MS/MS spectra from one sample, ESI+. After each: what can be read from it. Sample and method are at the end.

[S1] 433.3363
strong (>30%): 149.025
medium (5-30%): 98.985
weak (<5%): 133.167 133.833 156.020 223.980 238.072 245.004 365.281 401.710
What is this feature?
Candidate ion formulas, none certain: C27H45O4+ (score 0.19, explains 36%). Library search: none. Eluted at 64.2 min.

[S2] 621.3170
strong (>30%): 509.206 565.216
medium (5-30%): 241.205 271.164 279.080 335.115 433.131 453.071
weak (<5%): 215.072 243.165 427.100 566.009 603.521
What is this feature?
The ion is C33H51O7P2+. This scan alone may not settle the call. Some main peaks are unassigned, so the spectrum may be mixed. Eluted at 64.3 min.

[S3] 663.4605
strong (>30%): 495.271 [C30H40O4P+ (loss of C12H24)] 551.334 [C34H48O4P+ (loss of C8H16)] 607.397 [C38H56O4P+ (loss of C4H8)]
medium (5-30%): 217.020 269.251 439.207 [C26H32O4P+] 469.333
weak (<5%): 95.086 [C7H11+] 109.102 111.118 [C8H15+] 123.118 [C9H15+] 283.267 309.281 663.457 [precursor]
Annotation?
[M+H]+ of C42H63O4P, probably Tris(2,4-di-tert-butylphenyl)phosphate, CC(C)(C)c1ccc(OP(=O)(Oc2ccc(C(C)(C)C)cc2C(C)(C)C)Oc2ccc(C(C)(C)C)cc2C(C)(C)C)c(C(C)(C)C)c1. (p = 0.78). Eluted at 64.4 min.
Ranked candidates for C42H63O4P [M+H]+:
- Tris(2,4-di-tert-butylphenyl)phosphate, CC(C)(C)c1ccc(OP(=O)(Oc2ccc(C(C)(C)C)cc2C(C)(C)C)Oc2ccc(C(C)(C)C)cc2C(C)(C)C)c(C(C)(C)C)c1 (0.78)
- tris(3,5-ditert-butylphenyl) phosphate, CC(C)(C)c1cc(OP(=O)(Oc2cc(C(C)(C)C)cc(C(C)(C)C)c2)Oc2cc(C(C)(C)C)cc(C(C)(C)C)c2)cc(C(C)(C)C)c1 (0.04)
- none of these (0.18)

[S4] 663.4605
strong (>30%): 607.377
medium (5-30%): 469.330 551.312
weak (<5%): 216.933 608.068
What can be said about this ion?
The ion is C42H64O4P+. This scan alone may not settle the call. Some main peaks are unassigned, so the spectrum may be mixed. Eluted at 64.4 min.

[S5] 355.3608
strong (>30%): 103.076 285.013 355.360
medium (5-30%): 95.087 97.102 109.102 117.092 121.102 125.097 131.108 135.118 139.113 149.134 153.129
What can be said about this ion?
The ion is C23H47O2+. Eluted at 64.4 min.

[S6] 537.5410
strong (>30%): 281.297 [C18H37N2+] 299.297 [C19H39O2+]
medium (5-30%): 253.265 [C16H33N2+] 282.236 309.323 519.548
weak (<5%): 254.231 271.260 327.324
What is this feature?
Tentative composition C34H69N2O2+. (p = 0.83). Eluted at 64.9 min.

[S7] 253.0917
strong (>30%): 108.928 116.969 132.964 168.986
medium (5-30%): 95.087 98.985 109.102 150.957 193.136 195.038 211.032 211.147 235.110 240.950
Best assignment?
Low-mass fragments fit 109.102 C8H13+, 95.087 C7H11+. No confident formula. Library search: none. Eluted at 64.9 min.

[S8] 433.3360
strong (>30%): 98.985 149.025 [C8H5O3+]
medium (5-30%): 208.955 210.952
weak (<5%): 117.054 147.117 167.035 173.787 230.226 239.003 244.998 427.687
Best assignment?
Tentative composition C27H45O4+. (p = 0.58). Eluted at 65.2 min.
Ranked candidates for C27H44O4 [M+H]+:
- 2-O-decyl 1-O-nonyl benzene-1,2-dicarboxylate, CCCCCCCCCCOC(=O)c1ccccc1C(=O)OCCCCCCCCC (0.16)
- none of these (0.84)

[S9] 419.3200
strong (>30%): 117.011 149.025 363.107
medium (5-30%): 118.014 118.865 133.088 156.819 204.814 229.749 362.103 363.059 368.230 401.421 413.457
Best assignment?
Tentative composition C26H43O4+. This spectrum alone may not be enough to confirm it. Eluted at 65.3 min.

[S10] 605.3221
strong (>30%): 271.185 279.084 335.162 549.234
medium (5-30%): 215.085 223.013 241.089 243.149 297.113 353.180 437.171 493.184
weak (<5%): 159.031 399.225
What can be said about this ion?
The ion is C33H51O6P2+. This scan alone may not settle the call. Eluted at 65.5 min.

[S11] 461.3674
strong (>30%): 149.025 [C8H5O3+]
medium (5-30%): 160.135 161.206 182.923 255.197 [C15H27O3+] 284.010 306.206 356.953 420.315
Best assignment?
Tentative composition C29H49O4+. (p = 0.71). Eluted at 65.5 min.
Ranked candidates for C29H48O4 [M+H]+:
- 1-O-decyl 2-O-undecyl benzene-1,2-dicarboxylate, CCCCCCCCCCCOC(=O)c1ccccc1C(=O)OCCCCCCCCCC (0.17)
- 1-O-decyl 2-O-(9-methyldecyl) benzene-1,2-dicarboxylate, CCCCCCCCCCOC(=O)c1ccccc1C(=O)OCCCCCCCCC(C)C (0.07)
- CCCCCCCCCCCCCCOC(=O)c1ccccc1C(=O)OC(C)CCC(C)C (0.04)
- 2-O-(8-methylnonyl) 1-O-undecyl benzene-1,2-dicarboxylate, CCCCCCCCCCCOC(=O)c1ccccc1C(=O)OCCCCCCCC(C)C (0.04)
- 1-O-butyl 2-O-heptadecyl benzene-1,2-dicarboxylate, CCCCCCCCCCCCCCCCCOC(=O)c1ccccc1C(=O)OCCCC (0.03)
- none of these (0.65)

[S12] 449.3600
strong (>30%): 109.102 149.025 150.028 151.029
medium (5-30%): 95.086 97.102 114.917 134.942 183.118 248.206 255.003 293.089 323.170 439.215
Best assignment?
Low-mass fragments fit 109.102 C8H13+, 97.102 C7H13+, 95.086 C7H11+. No confident formula. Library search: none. Eluted at 65.7 min.

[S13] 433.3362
strong (>30%): 98.985 149.025 [C8H5O3+]
medium (5-30%): 210.952
weak (<5%): 137.897 202.970 223.273 239.003
Annotation?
Tentative composition C27H45O4+. (p = 0.58). Eluted at 66.3 min.
Ranked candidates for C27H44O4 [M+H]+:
- 2-O-decyl 1-O-nonyl benzene-1,2-dicarboxylate, CCCCCCCCCCOC(=O)c1ccccc1C(=O)OCCCCCCCCC (0.16)
- none of these (0.84)

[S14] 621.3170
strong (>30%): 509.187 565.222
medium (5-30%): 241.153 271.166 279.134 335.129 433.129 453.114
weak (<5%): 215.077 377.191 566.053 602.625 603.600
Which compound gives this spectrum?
The ion is C33H51O7P2+. This scan alone may not settle the call. Eluted at 66.4 min.

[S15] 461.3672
strong (>30%): 149.025 [C8H5O3+]
medium (5-30%): 206.948 439.533
Identity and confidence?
Likely formula C29H48O4 ([M+H]+, ion C29H49O4+). Likely class: Benzene and substituted derivatives. (p = 0.72). Eluted at 66.6 min.
Ranked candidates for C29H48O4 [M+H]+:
- 1-O-decyl 2-O-undecyl benzene-1,2-dicarboxylate, CCCCCCCCCCCOC(=O)c1ccccc1C(=O)OCCCCCCCCCC (0.32)
- 1-O-decyl 2-O-(9-methyldecyl) benzene-1,2-dicarboxylate, CCCCCCCCCCOC(=O)c1ccccc1C(=O)OCCCCCCCCC(C)C (0.05)
- CCCCCCCCCCCCCCOC(=O)c1ccccc1C(=O)OC(C)CCC(C)C (0.04)
- 2-O-(8-methylnonyl) 1-O-undecyl benzene-1,2-dicarboxylate, CCCCCCCCCCCOC(=O)c1ccccc1C(=O)OCCCCCCCC(C)C (0.03)
- none of these (0.56)

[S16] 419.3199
strong (>30%): 149.025 [C8H5O3+]
medium (5-30%): 95.087 [C7H11+] 113.028 186.858 194.165 286.255 310.996 323.960 349.059 379.052 405.449
Identity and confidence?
Tentative composition C26H43O4+. Likely class: Benzene and substituted derivatives. (p = 0.84). Eluted at 66.6 min.
Ranked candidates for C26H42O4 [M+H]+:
- Octyl decyl phthalate, CCCCCCCCCCOC(=O)c1ccccc1C(=O)OCCCCCCCC (0.06)
- Diisononyl phthalate, CC(C)CCCCCCOC(=O)c1ccccc1C(=O)OCCCCCCC(C)C (0.04)
- 1-O-dodecyl 2-O-(4-methylpentyl) benzene-1,2-dicarboxylate, CCCCCCCCCCCCOC(=O)c1ccccc1C(=O)OCCCC(C)C (0.03)
- none of these (0.87)

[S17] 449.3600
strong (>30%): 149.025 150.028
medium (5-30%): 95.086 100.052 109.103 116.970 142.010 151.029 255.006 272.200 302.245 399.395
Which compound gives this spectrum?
Low-mass fragments fit 109.103 C8H13+, 95.086 C7H11+. No confident formula. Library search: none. Eluted at 66.7 min.

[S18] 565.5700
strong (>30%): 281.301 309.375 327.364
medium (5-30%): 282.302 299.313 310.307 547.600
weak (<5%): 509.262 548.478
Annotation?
The ion is C36H73N2O2+. This scan alone may not settle the call. Some main peaks are unassigned, so the spectrum may be mixed. Eluted at 66.7 min.

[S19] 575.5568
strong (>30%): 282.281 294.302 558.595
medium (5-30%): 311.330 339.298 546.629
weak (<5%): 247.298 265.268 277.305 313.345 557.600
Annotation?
The ion is C37H71N2O2+. This scan alone may not settle the call. Eluted at 66.7 min.

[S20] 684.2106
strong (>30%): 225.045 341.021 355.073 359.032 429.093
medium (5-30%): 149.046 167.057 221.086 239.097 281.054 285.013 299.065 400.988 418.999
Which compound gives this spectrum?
Likely siloxane background ion. (p = 0.95). Eluted at 67.0 min.

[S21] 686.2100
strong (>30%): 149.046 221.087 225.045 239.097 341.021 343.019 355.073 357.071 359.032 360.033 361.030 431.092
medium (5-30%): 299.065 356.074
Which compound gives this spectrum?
Likely siloxane background ion. (p = 0.95). Eluted at 67.0 min.

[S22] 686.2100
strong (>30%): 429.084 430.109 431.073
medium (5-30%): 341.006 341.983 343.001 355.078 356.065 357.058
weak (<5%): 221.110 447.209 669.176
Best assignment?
Likely siloxane background ion. This scan alone may not settle the call. (p = 0.93). Eluted at 67.0 min.

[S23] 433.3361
strong (>30%): 98.985 149.025 [C8H5O3+]
medium (5-30%): 210.951
weak (<5%): 133.087 189.911 208.956 415.851
Annotation?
Tentative composition C27H45O4+. (p = 0.58). Eluted at 67.4 min.
Ranked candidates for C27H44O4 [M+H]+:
- 2-O-decyl 1-O-nonyl benzene-1,2-dicarboxylate, CCCCCCCCCCOC(=O)c1ccccc1C(=O)OCCCCCCCCC (0.16)
- none of these (0.84)

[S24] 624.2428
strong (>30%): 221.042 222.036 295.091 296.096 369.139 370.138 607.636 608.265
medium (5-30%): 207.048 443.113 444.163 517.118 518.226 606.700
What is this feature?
Likely siloxane background ion. This scan alone may not settle the call. (p = 0.93). Eluted at 67.6 min.

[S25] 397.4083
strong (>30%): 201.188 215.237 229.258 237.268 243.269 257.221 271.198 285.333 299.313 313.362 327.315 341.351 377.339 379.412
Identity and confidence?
Tentative composition C26H53O2+. This scan alone may not settle the call. Some main peaks are unassigned, so the spectrum may be mixed. Eluted at 67.7 min.

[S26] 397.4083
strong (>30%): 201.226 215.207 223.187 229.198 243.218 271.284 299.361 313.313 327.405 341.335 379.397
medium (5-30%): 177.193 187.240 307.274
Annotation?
Tentative composition C26H53O2+. Some main peaks are unassigned, so the spectrum may be mixed. Eluted at 67.7 min.

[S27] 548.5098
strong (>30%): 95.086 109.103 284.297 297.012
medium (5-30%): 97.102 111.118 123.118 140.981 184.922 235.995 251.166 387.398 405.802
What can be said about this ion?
Low-mass fragments fit 123.118 C9H15+, 111.118 C8H15+, 109.103 C8H13+, 97.102 C7H13+, 95.086 C7H11+. No confident formula. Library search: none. Eluted at 67.8 min.

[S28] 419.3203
strong (>30%): 149.025 [C8H5O3+]
medium (5-30%): 107.050 [C7H7O+] 130.855 135.897 203.049 216.253 237.214
What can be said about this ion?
Likely formula C26H42O4 ([M+H]+, ion C26H43O4+). Likely class: Benzene and substituted derivatives. (p = 0.70). Eluted at 67.9 min.
Ranked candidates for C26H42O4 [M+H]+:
- Diisononyl phthalate, CC(C)CCCCCCOC(=O)c1ccccc1C(=O)OCCCCCCC(C)C (0.17)
- Octyl decyl phthalate, CCCCCCCCCCOC(=O)c1ccccc1C(=O)OCCCCCCCC (0.04)
- 2-O-(5-methylhexyl) 1-O-undecyl benzene-1,2-dicarboxylate, CCCCCCCCCCCOC(=O)c1ccccc1C(=O)OCCCCC(C)C (0.03)
- 1-O-dodecyl 2-O-(4-methylpentyl) benzene-1,2-dicarboxylate, CCCCCCCCCCCCOC(=O)c1ccccc1C(=O)OCCCC(C)C (0.03)
- none of these (0.73)

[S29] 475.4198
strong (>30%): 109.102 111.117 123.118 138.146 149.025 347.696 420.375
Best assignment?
Tentative composition C31H55O3+. Eluted at 68.0 min.

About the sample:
Sample origin: Mus musculus
MS platform: LTQ Orbitrap Velos
Preparation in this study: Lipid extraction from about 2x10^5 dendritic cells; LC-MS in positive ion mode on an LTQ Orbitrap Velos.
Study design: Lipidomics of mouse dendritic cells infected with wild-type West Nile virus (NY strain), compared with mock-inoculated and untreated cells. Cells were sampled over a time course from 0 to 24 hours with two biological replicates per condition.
This injection: material: dendritic cells; treatment: West Nile virus wild type (WNV-NY); method: lipidomics, positive mode, LTQ Orbitrap Velos; time: 4 h
Study: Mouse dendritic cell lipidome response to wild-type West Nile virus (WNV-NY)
